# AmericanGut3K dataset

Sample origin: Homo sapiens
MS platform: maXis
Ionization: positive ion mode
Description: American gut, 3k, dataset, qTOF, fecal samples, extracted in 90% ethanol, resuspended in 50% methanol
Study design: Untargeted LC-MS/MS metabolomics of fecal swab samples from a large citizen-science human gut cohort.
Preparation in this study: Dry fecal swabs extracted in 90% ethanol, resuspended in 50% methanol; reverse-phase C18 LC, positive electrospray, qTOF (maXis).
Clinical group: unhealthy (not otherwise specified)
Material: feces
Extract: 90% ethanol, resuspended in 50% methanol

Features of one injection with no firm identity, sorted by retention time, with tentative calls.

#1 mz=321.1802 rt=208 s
83.0850 7 <C6H11+> / 108.0810 15 <C7H10N+> / 126.0931 22 / 135.0662 6 / 136.0762 39 <C8H10NO+ (C9H15NO3 lost)> / 149.0868 7 / 150.0917 44 <C9H12NO+ (C8H13NO3 lost)> / 151.0924 19 / 168.1028 82 / 170.0985 5 / 178.0272 5 / 178.0866 24 <C10H12NO2+ (C7H13NO2 lost)> / 179.0886 15 / 196.0968 45 <C10H14NO3+ (C7H11NO lost)> / 215.1266 7 <C11H19O4+ (C6H6N2 lost)> / 253.8876 6 / 261.1563 8 / 275.1483 10 / 275.1785 14 / 276.1708 5 / 277.0920 8 / 288.0628 5 / 293.1851 36 <C16H25N2O3+ (CO lost)> / 296.9926 6 / 303.1684 86 <C17H23N2O3+ (H2O lost)> / 304.1796 24 / 319.1100 7 / 321.1820 100 <C17H25N2O4+ (precursor)>
What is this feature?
Ion C17H25N2O4+, likely [M+H]+ of C17H24N2O4; structure open.

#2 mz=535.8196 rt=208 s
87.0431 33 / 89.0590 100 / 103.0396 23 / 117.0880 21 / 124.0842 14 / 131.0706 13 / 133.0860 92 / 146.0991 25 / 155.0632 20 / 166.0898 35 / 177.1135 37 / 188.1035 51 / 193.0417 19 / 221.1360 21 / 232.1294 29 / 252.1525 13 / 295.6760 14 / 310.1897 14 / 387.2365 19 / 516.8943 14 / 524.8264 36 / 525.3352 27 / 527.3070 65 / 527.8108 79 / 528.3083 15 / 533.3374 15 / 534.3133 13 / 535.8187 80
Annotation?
Small ions: 133.0860 C6H13O3+, 131.0706 C6H11O3+, 103.0396 C4H7O3+, 89.0590 C4H9O2+, 87.0431 C4H7O2+. Often a marker: 133.0860 (polyethylene glycol unit), 89.0590 (polyethylene glycol unit); isomers are possible. Formula: undetermined. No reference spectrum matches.

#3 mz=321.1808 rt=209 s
108.0819 16 / 109.0876 14 / 125.8352 10 / 126.0908 27 <C7H12NO+ (C10H13NO3 lost)> / 127.0718 8 / 127.0912 6 / 136.0759 28 <C8H10NO+ (C9H15NO3 lost)> / 150.0898 54 / 166.0911 6 / 168.1019 54 <C9H14NO2+ (C8H11NO2 lost)> / 169.1017 6 <C13H13+ (C4H12N2O4 lost)> / 177.9409 7 / 178.0862 28 <C10H12NO2+ (C7H13NO2 lost)> / 195.0175 6 / 196.0967 41 <C10H14NO3+ (C7H11NO lost)> / 203.0537 7 / 215.1252 15 / 239.1322 6 / 243.9346 6 / 261.1555 9 / 293.1797 15 / 303.1709 100 <C17H23N2O3+ (H2O lost)> / 304.1774 8 / 305.1783 8 / 308.9225 8 / 310.1401 8 / 311.8975 6 / 321.1803 53 <C17H25N2O4+ (precursor)>
Best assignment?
Ion C17H25N2O4+, likely [M+H]+ of C17H24N2O4; structure open.

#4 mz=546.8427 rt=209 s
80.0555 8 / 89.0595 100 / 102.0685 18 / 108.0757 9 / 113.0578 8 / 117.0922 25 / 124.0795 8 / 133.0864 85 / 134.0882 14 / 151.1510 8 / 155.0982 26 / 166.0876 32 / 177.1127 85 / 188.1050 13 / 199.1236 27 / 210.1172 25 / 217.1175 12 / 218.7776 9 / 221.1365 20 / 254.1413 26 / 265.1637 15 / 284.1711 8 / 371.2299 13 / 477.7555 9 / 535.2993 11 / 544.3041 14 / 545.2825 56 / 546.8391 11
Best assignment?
Small ions: 133.0864 C6H13O3+, 89.0595 C4H9O2+. Often a marker: 133.0864 (polyethylene glycol unit), 89.0595 (polyethylene glycol unit); isomers are possible. Formula: undetermined. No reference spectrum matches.

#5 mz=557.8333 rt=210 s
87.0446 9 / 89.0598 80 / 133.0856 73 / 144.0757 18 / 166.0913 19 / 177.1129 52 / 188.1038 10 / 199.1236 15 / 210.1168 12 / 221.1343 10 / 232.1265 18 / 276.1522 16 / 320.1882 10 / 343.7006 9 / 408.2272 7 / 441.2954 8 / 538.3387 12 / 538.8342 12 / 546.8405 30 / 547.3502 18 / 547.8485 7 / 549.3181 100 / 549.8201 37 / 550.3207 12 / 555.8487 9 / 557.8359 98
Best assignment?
Small ions: 144.0757 C5H10N3O2+, 89.0598 C4H9O2+, 87.0446 C4H7O2+. Often a marker: 89.0598 (polyethylene glycol unit); isomers are possible. Formula: undetermined. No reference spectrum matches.

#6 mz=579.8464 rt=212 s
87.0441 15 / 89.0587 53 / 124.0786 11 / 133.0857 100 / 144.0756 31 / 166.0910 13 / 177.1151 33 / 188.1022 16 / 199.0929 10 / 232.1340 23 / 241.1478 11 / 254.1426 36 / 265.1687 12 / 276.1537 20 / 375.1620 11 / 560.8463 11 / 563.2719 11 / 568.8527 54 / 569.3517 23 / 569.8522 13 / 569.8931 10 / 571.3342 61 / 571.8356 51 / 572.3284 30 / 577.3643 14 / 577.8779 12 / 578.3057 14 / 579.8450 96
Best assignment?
Small ions: 144.0756 C5H10N3O2+, 89.0587 C4H9O2+, 87.0441 C4H7O2+. Often a marker: 89.0587 (polyethylene glycol unit); isomers are possible. Formula: undetermined. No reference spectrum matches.

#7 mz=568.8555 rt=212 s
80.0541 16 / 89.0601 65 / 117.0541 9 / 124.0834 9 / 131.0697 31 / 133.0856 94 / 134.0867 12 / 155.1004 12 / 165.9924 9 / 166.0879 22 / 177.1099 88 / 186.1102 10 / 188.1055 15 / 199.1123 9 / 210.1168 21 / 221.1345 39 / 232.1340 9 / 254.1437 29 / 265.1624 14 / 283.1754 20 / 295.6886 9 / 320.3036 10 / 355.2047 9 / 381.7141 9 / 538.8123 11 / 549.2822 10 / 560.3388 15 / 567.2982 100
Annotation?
Small ions: 117.0541 C5H9O3+, 89.0601 C4H9O2+. Often a marker: 89.0601 (polyethylene glycol unit); isomers are possible. Formula: undetermined. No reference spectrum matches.

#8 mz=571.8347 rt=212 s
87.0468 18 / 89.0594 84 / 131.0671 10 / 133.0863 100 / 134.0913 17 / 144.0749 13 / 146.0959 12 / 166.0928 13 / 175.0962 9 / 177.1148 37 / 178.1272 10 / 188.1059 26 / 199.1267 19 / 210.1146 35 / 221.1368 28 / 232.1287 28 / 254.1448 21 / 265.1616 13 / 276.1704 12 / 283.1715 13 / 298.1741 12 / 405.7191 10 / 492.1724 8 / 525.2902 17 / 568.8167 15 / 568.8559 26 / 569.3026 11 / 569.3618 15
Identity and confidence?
Small ions: 146.0959 C10H12N+, 133.0863 C6H13O3+, 89.0594 C4H9O2+. Often a marker: 133.0863 (polyethylene glycol unit), 89.0594 (polyethylene glycol unit); isomers are possible. Formula: undetermined. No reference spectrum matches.

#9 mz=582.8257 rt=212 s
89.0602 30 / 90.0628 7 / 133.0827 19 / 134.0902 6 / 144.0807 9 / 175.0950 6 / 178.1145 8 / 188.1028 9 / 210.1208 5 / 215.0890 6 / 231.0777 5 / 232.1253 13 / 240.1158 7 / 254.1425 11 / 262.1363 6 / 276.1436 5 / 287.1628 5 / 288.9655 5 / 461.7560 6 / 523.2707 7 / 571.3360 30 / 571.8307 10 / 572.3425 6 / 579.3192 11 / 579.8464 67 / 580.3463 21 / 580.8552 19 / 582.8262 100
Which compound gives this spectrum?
Small ions: 144.0807 C10H10N+, 89.0602 C4H9O2+. Often a marker: 89.0602 (polyethylene glycol unit); isomers are possible. Formula: undetermined. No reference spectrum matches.

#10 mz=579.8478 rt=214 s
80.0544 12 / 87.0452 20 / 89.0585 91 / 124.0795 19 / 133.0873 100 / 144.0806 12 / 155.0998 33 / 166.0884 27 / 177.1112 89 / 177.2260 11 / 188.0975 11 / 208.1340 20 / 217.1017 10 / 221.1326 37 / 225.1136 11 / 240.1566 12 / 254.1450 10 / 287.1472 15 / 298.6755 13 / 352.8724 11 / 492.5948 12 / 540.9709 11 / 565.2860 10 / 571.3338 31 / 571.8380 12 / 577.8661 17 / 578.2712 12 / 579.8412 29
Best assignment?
Small ions: 144.0806 C10H10N+, 89.0585 C4H9O2+. Often a marker: 89.0585 (polyethylene glycol unit); isomers are possible. Formula: undetermined. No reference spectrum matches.

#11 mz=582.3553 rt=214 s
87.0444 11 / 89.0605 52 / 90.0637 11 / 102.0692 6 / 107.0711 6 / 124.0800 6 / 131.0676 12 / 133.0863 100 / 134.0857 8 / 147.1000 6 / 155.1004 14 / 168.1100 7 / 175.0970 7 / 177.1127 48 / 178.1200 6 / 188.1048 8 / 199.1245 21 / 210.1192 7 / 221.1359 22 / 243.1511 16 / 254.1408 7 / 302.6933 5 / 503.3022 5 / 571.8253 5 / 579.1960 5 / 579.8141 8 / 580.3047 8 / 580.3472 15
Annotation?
Small ions: 133.0863 C6H13O3+, 107.0711 C4H11O3+, 89.0605 C4H9O2+, 87.0444 C4H7O2+. Often a marker: 133.0863 (polyethylene glycol unit), 89.0605 (polyethylene glycol unit); isomers are possible. Formula: undetermined. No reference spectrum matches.

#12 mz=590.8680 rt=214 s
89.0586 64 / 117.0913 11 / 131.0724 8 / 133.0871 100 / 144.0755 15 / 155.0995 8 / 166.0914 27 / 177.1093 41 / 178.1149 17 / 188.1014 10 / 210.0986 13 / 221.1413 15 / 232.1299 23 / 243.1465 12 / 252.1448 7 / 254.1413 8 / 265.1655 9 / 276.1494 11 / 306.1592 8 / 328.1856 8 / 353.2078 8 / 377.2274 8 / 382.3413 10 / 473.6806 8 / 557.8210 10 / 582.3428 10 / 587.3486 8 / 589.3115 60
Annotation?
Small ions: 144.0755 C5H10N3O2+, 117.0913 C6H13O2+, 89.0586 C4H9O2+. Often a marker: 89.0586 (polyethylene glycol unit); isomers are possible. Formula: undetermined. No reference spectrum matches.

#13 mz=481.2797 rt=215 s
119.0845 13 <C9H11+> / 123.0805 9 <C8H11O+> / 176.0194 6 / 201.1327 8 / 207.1373 10 <C13H19O2+> / 227.1436 9 <C16H19O+> / 265.1578 12 / 265.1827 6 / 307.1653 10 / 311.2141 8 / 314.1982 6 / 325.1810 14 / 339.1920 7 / 343.1984 8 / 353.1695 6 / 367.1864 8 / 381.2428 6 <C25H33O3+ (CH8O5 lost)> / 382.2394 6 / 385.2289 8 / 391.2234 12 <C26H31O3+ (H10O5 lost)> / 403.2130 9 <C23H31O6+ (C3H10O2 lost)> / 409.2349 19 <C26H33O4+ (H8O4 lost)> / 427.2443 21 <C26H35O5+ (3 H2O lost)> / 445.2591 100 <C26H37O6+ (2 H2O lost)> / 446.2609 23 / 463.2650 24 <C26H39O7+ (H2O lost)> / 464.2695 11 / 479.2500 8
What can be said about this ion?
Ion formula probably C26H41O8+. This ion alone may not settle the call.

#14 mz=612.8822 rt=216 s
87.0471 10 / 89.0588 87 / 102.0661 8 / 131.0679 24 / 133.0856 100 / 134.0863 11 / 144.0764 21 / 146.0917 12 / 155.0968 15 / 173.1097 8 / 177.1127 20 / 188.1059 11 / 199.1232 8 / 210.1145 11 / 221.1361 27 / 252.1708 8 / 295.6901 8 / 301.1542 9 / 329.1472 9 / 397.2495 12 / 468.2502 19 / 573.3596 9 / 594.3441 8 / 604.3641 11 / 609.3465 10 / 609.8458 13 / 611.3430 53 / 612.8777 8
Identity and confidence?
Small ions: 146.0917 C5H12N3O2+, 89.0588 C4H9O2+. Often a marker: 89.0588 (polyethylene glycol unit); isomers are possible. Formula: undetermined. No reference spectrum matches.

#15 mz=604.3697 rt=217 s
87.0462 26 / 89.0604 87 <C4H9O2+> / 102.0646 16 / 103.0375 10 / 124.0826 15 / 133.0854 89 <C6H13O3+> / 151.0711 8 / 155.0683 12 / 155.0993 32 / 175.0948 10 / 177.1145 100 <C11H15NO+•> / 191.1004 8 / 199.1265 9 / 207.0559 10 / 221.1400 20 <C13H19NO2+•> / 241.0468 8 / 243.1511 19 / 265.1688 33 / 276.1542 13 / 283.1719 9 / 287.1374 12 <C13H21NO6+•> / 325.1905 8 / 351.2010 11 <C16H31O8+> / 364.2111 8 / 483.7766 8 / 593.8565 8 / 601.8541 8 / 602.8437 18
Best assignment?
Ion formula probably C30H54NO11+. A better scan would help confirm this.

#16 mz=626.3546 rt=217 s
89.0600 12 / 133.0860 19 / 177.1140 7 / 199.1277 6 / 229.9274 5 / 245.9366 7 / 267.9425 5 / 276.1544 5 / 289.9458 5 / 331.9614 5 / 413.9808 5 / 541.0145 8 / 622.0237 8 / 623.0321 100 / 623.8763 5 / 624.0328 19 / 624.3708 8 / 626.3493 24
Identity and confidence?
Ion formula probably C30H53NNaO11+. This ion alone may not settle the call. Much of the strong signal is not assigned to this ion.

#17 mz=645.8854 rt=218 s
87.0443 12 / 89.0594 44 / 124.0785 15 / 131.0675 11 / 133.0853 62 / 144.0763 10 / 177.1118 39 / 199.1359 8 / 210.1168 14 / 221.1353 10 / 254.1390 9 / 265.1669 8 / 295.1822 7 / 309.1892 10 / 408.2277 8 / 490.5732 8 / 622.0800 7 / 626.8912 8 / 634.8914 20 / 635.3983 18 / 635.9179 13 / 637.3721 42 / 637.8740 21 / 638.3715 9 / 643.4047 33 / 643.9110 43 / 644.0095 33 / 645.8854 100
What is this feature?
Small ions: 89.0594 C4H9O2+, 87.0443 C4H7O2+. Often a marker: 89.0594 (polyethylene glycol unit); isomers are possible. Formula: undetermined. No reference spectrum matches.

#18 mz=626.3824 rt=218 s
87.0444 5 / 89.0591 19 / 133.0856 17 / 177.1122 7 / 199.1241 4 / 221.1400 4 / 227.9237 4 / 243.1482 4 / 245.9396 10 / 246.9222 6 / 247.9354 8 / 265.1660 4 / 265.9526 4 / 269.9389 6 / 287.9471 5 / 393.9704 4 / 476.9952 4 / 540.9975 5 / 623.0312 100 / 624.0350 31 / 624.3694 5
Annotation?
Small ions: 89.0591 C4H9O2+, 87.0444 C4H7O2+. Often a marker: 89.0591 (polyethylene glycol unit); isomers are possible. Formula: undetermined. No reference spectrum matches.

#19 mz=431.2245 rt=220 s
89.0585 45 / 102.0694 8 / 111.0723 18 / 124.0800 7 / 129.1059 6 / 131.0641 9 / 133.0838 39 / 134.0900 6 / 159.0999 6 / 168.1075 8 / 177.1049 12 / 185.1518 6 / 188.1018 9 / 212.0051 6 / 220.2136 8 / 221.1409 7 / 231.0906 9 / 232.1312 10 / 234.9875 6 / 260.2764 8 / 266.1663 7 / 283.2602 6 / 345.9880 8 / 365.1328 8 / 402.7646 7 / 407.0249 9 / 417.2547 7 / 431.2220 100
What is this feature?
The ion is C19H36NaO9+. This ion alone may not settle the call.
